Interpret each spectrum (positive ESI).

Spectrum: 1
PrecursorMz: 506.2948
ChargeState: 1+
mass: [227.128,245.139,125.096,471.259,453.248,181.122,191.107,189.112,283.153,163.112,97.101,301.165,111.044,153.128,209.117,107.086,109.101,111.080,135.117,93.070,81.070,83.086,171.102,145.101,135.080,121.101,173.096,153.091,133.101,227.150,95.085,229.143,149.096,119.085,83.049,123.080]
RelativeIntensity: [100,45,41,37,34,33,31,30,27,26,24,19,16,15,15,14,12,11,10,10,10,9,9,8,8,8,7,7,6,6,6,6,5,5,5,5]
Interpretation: C24H44NO10+; most likely C24H40O10 as [M+NH4]+. No structure assigned. Estimated probability 0.88. Retention time: 4.4 min.
Fragment ions: 81.070 C6H9+; 83.049 C5H7O+; 83.086 C6H11+; 93.070 C7H9+; 95.085 C7H11+; 97.101 C7H13+; 107.086 C8H11+; 109.101 C8H13+; 111.044 C6H7O2+; 111.080 C7H11O+; 119.085 C9H11+; 133.101 C10H13+; 135.117 C10H15+; 145.101 C11H13+; 149.096 C10H13O+; 153.091 C9H13O2+; 153.128 C10H17O+; 163.112 C11H15O+; 171.102 C9H15O3+; 173.096 C12H13O+; 181.122 C11H17O2+; 189.112 C9H17O4+; 191.107 C12H15O2+; 209.117 C12H17O3+; 227.128 C12H19O4+; 229.143 C12H21O4+; 245.139 C12H21O5+; 283.153 C15H23O5+; 301.165 C15H25O6+; 453.248 C24H37O8+; 471.259 C24H39O9+

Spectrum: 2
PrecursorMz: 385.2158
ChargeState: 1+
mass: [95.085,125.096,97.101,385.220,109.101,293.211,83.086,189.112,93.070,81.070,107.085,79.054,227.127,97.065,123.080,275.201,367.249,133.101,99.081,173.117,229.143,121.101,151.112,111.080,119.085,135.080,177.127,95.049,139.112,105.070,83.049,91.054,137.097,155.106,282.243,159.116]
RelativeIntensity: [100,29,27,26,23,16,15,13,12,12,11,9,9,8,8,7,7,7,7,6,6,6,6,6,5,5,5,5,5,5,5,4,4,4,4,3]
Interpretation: Small ions: 151.112 C10H15O+, 133.101 C10H13+, 119.085 C9H11+, 111.080 C7H11O+, 109.101 C8H13+, 107.085 C8H11+, 99.081 C6H11O+, 97.101 C7H13+, 97.065 C6H9O+, 95.085 C7H11+, 93.070 C7H9+, 83.086 C6H11+, 81.070 C6H9+, 79.054 C6H7+. Ranked ion formulas (unconfirmed): C19H33N2O4S+, score 0.42. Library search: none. Retention time: 4.2 min.

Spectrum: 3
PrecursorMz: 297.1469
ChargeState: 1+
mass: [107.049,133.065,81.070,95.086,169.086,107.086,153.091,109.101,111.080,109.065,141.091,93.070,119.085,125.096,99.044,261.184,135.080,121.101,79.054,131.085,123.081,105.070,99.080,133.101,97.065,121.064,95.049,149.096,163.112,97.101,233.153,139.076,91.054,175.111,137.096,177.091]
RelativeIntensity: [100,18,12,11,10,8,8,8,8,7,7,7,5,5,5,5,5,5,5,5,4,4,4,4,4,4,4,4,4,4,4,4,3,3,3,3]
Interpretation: Tentative composition C19H21O3+. Estimated probability 0.66. Retention time: 4.4 min.
Fragment ions: 79.054 C6H7+; 81.070 C6H9+; 93.070 C7H9+; 95.049 C6H7O+; 95.086 C7H11+; 97.065 C6H9O+; 99.044 C5H7O2+; 99.080 C6H11O+; 105.070 C8H9+; 107.049 C7H7O+; 107.086 C8H11+; 109.065 C7H9O+; 109.101 C8H13+; 111.080 C7H11O+; 119.085 C9H11+; 121.064 C8H9O+; 131.085 C10H11+; 133.065 C9H9O+; 133.101 C10H13+; 141.091 C8H13O2+; 153.091 C9H13O2+; 169.086 C9H13O3+

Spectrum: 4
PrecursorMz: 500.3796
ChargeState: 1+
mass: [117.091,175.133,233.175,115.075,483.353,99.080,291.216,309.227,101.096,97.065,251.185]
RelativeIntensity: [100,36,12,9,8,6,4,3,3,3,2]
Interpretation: [M+NH4]+ of C24H50O9, probably PPG (8), CC(O)COC(C)COC(C)COC(C)COC(C)COC(C)COC(C)COC(C)CO. Likely class: Organooxygen compounds. Estimated probability 0.77. Retention time: 4.3 min.
Fragment ions: 99.080 C6H11O+; 115.075 C6H11O2+; 117.091 C6H13O2+; 175.133 C9H19O3+; 233.175 C12H25O4+; 483.353 C24H51O9+
Structure candidates for C24H50O9 [M+NH4]+, most likely first: PPG (8), CC(O)COC(C)COC(C)COC(C)COC(C)COC(C)COC(C)COC(C)CO: 0.77; OCCCOCCCOCCCOCCCOCCCOCCCOCCCOCCCO: 0.05; CC(O)COC(C)COC(C)COC(C)COCC(C)OCC(C)OCC(C)OCC(C)O: 0.04; none of these: 0.14

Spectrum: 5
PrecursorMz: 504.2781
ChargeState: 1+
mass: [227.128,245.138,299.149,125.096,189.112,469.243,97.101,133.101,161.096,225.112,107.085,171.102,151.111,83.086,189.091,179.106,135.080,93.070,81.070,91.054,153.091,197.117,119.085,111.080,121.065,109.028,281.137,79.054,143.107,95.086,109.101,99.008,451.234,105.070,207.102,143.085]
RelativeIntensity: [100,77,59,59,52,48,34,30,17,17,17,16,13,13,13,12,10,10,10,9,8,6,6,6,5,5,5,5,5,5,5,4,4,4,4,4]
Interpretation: Small ions: 171.102 C9H15O3+, 151.111 C10H15O+, 133.101 C10H13+, 121.065 C8H9O+, 119.085 C9H11+, 111.080 C7H11O+, 109.028 C6H5O2+, 107.085 C8H11+, 97.101 C7H13+, 93.070 C7H9+, 91.054 C7H7+, 83.086 C6H11+, 81.070 C6H9+, 79.054 C6H7+. Ranked ion formulas (unconfirmed): C24H42NO10+, score 0.25. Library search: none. Retention time: 4.5 min.

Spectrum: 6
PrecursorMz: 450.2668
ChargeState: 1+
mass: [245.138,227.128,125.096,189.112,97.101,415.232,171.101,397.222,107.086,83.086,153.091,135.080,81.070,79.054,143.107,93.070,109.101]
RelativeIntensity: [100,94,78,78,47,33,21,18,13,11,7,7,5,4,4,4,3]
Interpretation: Small ions: 171.101 C9H15O3+, 107.086 C8H11+, 97.101 C7H13+, 83.086 C6H11+. Ranked ion formulas (unconfirmed): C19H41NNaO9+, score 0.13. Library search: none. Retention time: 4.3 min.

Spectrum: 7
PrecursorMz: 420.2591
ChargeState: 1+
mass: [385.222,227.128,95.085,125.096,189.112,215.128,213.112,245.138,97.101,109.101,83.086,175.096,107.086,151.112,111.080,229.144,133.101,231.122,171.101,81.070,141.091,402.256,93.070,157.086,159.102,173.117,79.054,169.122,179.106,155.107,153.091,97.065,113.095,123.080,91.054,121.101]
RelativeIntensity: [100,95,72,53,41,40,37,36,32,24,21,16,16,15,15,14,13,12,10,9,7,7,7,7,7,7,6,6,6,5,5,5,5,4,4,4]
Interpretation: Tentative composition C20H38NO8+. Retention time: 4.4 min.
Fragment ions: 79.054 C6H7+; 81.070 C6H9+; 83.086 C6H11+; 91.054 C7H7+; 93.070 C7H9+; 95.085 C7H11+; 97.065 C6H9O+; 97.101 C7H13+; 107.086 C8H11+; 109.101 C8H13+; 111.080 C7H11O+; 113.095 C7H13O+; 133.101 C10H13+; 141.091 C8H13O2+; 151.112 C10H15O+; 153.091 C9H13O2+; 155.107 C9H15O2+; 157.086 C8H13O3+; 159.102 C8H15O3+; 169.122 C10H17O2+; 171.101 C9H15O3+; 173.117 C9H17O3+; 175.096 C8H15O4+; 179.106 C11H15O2+; 189.112 C9H17O4+; 213.112 C11H17O4+; 215.128 C11H19O4+; 227.128 C12H19O4+; 229.144 C12H21O4+; 231.122 C11H19O5+; 245.138 C12H21O5+; 385.222 C20H33O7+

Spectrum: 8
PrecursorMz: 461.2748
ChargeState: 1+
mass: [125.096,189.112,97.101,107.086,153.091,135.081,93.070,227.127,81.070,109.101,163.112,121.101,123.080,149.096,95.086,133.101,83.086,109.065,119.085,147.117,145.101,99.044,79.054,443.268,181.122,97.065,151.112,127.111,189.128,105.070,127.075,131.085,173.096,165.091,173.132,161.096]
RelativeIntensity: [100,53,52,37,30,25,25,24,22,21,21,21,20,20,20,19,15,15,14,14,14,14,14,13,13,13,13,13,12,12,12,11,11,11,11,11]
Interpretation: C23H41O9+; most likely C23H40O9 as [M+H]+. No structure assigned. Estimated probability 0.70. Retention time: 4.2 min.
Fragment ions: 79.054 C6H7+; 81.070 C6H9+; 83.086 C6H11+; 93.070 C7H9+; 95.086 C7H11+; 97.065 C6H9O+; 97.101 C7H13+; 99.044 C5H7O2+; 105.070 C8H9+; 107.086 C8H11+; 109.065 C7H9O+; 109.101 C8H13+; 119.085 C9H11+; 127.075 C7H11O2+; 127.111 C8H15O+; 131.085 C10H11+; 133.101 C10H13+; 145.101 C11H13+; 147.117 C11H15+; 149.096 C10H13O+; 151.112 C10H15O+; 153.091 C9H13O2+; 161.096 C11H13O+; 163.112 C11H15O+; 165.091 C10H13O2+; 173.096 C12H13O+; 173.132 C13H17+; 181.122 C11H17O2+; 189.112 C9H17O4+; 189.128 C13H17O+; 227.127 C12H19O4+

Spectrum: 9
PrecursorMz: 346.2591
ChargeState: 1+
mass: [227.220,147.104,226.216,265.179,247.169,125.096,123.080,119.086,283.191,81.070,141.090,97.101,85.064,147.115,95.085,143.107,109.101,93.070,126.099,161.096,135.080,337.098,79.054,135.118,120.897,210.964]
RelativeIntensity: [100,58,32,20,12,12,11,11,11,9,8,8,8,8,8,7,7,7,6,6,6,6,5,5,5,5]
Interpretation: Tentative composition C18H36NO5+. This ion alone may not settle the call. Estimated probability 0.87. Retention time: 4.5 min.
Fragment ions: 79.054 C6H7+; 81.070 C6H9+; 85.064 C5H9O+; 93.070 C7H9+; 95.085 C7H11+; 97.101 C7H13+; 109.101 C8H13+; 119.086 C9H11+; 141.090 C8H13O2+; 143.107 C8H15O2+; 161.096 C11H13O+; 226.216 C14H28NO+; 247.169 C16H23O2+; 265.179 C16H25O3+; 283.191 C16H27O4+

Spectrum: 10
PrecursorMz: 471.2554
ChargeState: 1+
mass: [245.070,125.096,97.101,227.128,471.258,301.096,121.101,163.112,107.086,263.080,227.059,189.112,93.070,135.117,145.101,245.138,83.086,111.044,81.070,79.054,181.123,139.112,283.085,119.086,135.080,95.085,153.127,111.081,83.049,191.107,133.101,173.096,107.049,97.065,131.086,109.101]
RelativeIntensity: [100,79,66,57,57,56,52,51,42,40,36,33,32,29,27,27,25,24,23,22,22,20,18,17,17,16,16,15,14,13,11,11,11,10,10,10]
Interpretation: Small ions: 163.112 C11H15O+, 153.127 C10H17O+, 145.101 C11H13+, 139.112 C9H15O+, 135.117 C10H15+, 133.101 C10H13+, 131.086 C10H11+, 119.086 C9H11+, 111.081 C7H11O+, 111.044 C6H7O2+, 109.101 C8H13+, 107.086 C8H11+, 107.049 C7H7O+, 97.101 C7H13+, 97.065 C6H9O+, 95.085 C7H11+, 93.070 C7H9+, 83.086 C6H11+, 83.049 C5H7O+, 81.070 C6H9+, 79.054 C6H7+. No formula scored well. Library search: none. Retention time: 4.3 min.

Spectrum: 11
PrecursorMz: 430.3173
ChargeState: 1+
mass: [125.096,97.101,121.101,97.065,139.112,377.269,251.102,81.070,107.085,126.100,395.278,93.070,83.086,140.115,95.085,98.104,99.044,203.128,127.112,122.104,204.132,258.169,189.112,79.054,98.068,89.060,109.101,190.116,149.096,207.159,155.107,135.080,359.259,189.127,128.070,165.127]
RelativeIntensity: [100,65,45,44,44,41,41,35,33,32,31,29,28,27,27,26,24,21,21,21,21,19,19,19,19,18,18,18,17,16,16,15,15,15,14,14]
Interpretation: C23H44NO6+; most likely C23H40O6 as [M+NH4]+. No structure assigned. This scan alone may not settle the call. Estimated probability 0.80. Retention time: 4.5 min.
Fragment ions: 79.054 C6H7+; 81.070 C6H9+; 83.086 C6H11+; 93.070 C7H9+; 95.085 C7H11+; 97.065 C6H9O+; 97.101 C7H13+; 99.044 C5H7O2+; 107.085 C8H11+; 109.101 C8H13+; 127.112 C8H15O+; 139.112 C9H15O+; 149.096 C10H13O+; 155.107 C9H15O2+; 165.127 C11H17O+; 189.112 C9H17O4+; 189.127 C13H17O+; 203.128 C10H19O4+; 207.159 C10H23O4+; 258.169 C13H24NO4+; 359.259 C23H35O3+; 377.269 C23H37O4+; 395.278 C23H39O5+

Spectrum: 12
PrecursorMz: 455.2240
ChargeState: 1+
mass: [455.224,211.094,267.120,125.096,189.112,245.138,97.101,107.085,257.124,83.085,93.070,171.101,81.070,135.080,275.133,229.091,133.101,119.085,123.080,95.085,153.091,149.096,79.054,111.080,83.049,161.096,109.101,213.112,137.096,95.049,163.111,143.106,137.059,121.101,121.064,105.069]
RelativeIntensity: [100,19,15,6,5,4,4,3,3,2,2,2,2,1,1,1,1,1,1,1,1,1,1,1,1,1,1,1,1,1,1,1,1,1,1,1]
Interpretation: Tentative composition C21H36NaO9+. Retention time: 4.3 min.
Fragment ions: 79.054 C6H7+; 81.070 C6H9+; 83.049 C5H7O+; 83.085 C6H11+; 93.070 C7H9+; 95.049 C6H7O+; 95.085 C7H11+; 97.101 C7H13+; 107.085 C8H11+; 109.101 C8H13+; 111.080 C7H11O+; 119.085 C9H11+; 133.101 C10H13+; 137.096 C9H13O+; 149.096 C10H13O+; 153.091 C9H13O2+; 161.096 C11H13O+; 171.101 C9H15O3+; 189.112 C9H17O4+; 211.094 C9H16NaO4+; 213.112 C11H17O4+; 229.091 C7H17O8+; 245.138 C12H21O5+; 267.120 C12H20NaO5+; 455.224 C21H36NaO9+ precursor

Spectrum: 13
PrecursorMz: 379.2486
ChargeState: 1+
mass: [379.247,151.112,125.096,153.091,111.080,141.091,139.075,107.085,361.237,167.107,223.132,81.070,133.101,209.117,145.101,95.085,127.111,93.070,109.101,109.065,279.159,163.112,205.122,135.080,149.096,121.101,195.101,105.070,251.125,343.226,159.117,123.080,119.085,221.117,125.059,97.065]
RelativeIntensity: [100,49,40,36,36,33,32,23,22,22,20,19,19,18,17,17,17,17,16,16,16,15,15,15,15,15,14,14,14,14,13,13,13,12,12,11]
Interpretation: C22H35O5+; most likely C22H34O5 as [M+H]+. No structure assigned. Estimated probability 0.80. Retention time: 4.3 min.
Fragment ions: 81.070 C6H9+; 93.070 C7H9+; 95.085 C7H11+; 97.065 C6H9O+; 105.070 C8H9+; 107.085 C8H11+; 109.065 C7H9O+; 109.101 C8H13+; 111.080 C7H11O+; 119.085 C9H11+; 125.059 C7H9O2+; 127.111 C8H15O+; 133.101 C10H13+; 139.075 C8H11O2+; 141.091 C8H13O2+; 145.101 C11H13+; 149.096 C10H13O+; 151.112 C10H15O+; 153.091 C9H13O2+; 159.117 C12H15+; 163.112 C11H15O+; 167.107 C10H15O2+; 195.101 C11H15O3+; 205.122 C13H17O2+; 209.117 C12H17O3+; 221.117 C13H17O3+; 223.132 C13H19O3+; 279.159 C16H23O4+; 343.226 C22H31O3+; 361.237 C22H33O4+; 379.247 C22H35O5+ precursor

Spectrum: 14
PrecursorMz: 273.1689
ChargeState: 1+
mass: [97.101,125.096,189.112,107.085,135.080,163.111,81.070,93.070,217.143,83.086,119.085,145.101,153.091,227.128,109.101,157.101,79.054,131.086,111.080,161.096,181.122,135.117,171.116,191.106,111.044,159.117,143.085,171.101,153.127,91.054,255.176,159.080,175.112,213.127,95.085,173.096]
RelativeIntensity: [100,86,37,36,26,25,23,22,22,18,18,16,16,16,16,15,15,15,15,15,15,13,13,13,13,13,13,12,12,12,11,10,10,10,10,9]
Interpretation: Tentative composition C14H25O5+. Estimated probability 0.64. Retention time: 4.5 min.
Fragment ions: 79.054 C6H7+; 81.070 C6H9+; 83.086 C6H11+; 91.054 C7H7+; 93.070 C7H9+; 95.085 C7H11+; 97.101 C7H13+; 107.085 C8H11+; 109.101 C8H13+; 111.044 C6H7O2+; 111.080 C7H11O+; 119.085 C9H11+; 131.086 C10H11+; 135.117 C10H15+; 143.085 C11H11+; 145.101 C11H13+; 153.091 C9H13O2+; 153.127 C10H17O+; 157.101 C12H13+; 159.080 C11H11O+; 159.117 C12H15+; 161.096 C11H13O+; 163.111 C11H15O+; 171.101 C9H15O3+; 171.116 C13H15+; 173.096 C12H13O+; 175.112 C12H15O+; 181.122 C11H17O2+; 189.112 C9H17O4+; 191.106 C12H15O2+; 217.143 C11H21O4+; 227.128 C12H19O4+

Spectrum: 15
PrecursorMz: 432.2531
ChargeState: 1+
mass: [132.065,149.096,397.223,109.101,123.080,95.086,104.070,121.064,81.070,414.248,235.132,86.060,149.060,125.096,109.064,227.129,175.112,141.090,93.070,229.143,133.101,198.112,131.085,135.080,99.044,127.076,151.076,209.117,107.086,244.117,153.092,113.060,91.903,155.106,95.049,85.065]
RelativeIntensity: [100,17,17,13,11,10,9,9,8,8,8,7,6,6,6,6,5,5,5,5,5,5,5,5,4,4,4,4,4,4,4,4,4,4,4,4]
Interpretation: Small ions: 149.096 C10H13O+, 132.065 C5H10NO3+, 121.064 C8H9O+, 109.101 C8H13+, 109.064 C7H9O+, 104.070 C4H10NO2+, 95.086 C7H11+, 93.070 C7H9+, 86.060 C4H8NO+, 81.070 C6H9+. No formula scored well. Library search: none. Retention time: 4.3 min.

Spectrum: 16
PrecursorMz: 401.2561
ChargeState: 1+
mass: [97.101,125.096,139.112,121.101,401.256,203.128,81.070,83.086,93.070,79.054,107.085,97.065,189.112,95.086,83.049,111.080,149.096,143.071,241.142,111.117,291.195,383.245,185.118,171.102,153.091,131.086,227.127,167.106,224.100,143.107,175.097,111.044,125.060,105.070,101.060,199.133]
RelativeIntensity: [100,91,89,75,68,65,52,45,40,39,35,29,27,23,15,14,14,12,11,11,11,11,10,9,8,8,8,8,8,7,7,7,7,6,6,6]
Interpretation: Neutral losses: H2O to 383.245. Small ions: 171.102 C9H15O3+, 153.091 C9H13O2+, 149.096 C10H13O+, 143.107 C8H15O2+, 143.071 C7H11O3+, 139.112 C9H15O+, 131.086 C10H11+, 125.060 C7H9O2+, 111.117 C8H15+, 111.080 C7H11O+, 111.044 C6H7O2+, 107.085 C8H11+, 105.070 C8H9+, 101.060 C5H9O2+, 97.101 C7H13+, 97.065 C6H9O+, 95.086 C7H11+, 93.070 C7H9+, 83.086 C6H11+, 83.049 C5H7O+, 81.070 C6H9+, 79.054 C6H7+. Ranked ion formulas (unconfirmed): C20H38N2O4P+, score 0.29. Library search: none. Retention time: 4.4 min.

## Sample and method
Study organism: Homo sapiens
Mass spectrometer: Q Exactive
This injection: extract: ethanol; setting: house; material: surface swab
Dataset: Homechem LCMS data
